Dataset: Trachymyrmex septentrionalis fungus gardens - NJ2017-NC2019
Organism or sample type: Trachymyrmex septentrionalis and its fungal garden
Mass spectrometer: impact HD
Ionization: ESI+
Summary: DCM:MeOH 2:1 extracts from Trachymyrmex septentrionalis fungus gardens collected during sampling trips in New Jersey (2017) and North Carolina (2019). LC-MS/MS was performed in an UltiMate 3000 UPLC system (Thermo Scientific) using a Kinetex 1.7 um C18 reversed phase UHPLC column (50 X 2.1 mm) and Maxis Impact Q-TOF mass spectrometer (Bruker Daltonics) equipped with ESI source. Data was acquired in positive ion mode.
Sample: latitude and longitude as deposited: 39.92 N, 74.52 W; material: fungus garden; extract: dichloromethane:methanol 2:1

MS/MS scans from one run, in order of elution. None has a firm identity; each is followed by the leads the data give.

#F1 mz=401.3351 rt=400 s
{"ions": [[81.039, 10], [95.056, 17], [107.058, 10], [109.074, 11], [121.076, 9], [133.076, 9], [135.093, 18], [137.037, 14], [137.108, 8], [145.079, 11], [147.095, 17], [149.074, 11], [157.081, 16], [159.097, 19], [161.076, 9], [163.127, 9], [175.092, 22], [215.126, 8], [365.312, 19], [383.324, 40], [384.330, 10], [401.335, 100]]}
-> Precursor loses H2O to 383.324, 2 H2O to 365.312. By mass alone: 133.076 C8H9N2+, 121.076 C7H9N2+. Formula: undetermined. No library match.

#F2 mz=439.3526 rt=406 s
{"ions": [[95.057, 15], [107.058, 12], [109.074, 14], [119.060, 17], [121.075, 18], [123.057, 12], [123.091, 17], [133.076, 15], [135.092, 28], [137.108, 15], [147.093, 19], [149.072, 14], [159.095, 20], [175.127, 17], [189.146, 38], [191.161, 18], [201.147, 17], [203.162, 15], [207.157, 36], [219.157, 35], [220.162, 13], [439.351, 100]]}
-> By mass alone: 135.092 C8H11N2+, 133.076 C8H9N2+. Formula: undetermined. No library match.

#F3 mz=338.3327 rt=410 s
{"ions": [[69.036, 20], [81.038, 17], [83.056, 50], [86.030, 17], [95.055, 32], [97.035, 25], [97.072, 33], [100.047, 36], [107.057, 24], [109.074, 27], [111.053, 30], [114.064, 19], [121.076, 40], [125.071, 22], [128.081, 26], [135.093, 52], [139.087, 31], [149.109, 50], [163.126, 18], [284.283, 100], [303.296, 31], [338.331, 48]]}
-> By mass alone: 128.081 C5H10N3O+, 125.071 C6H9N2O+, 121.076 C7H9N2+. Formula: undetermined. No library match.
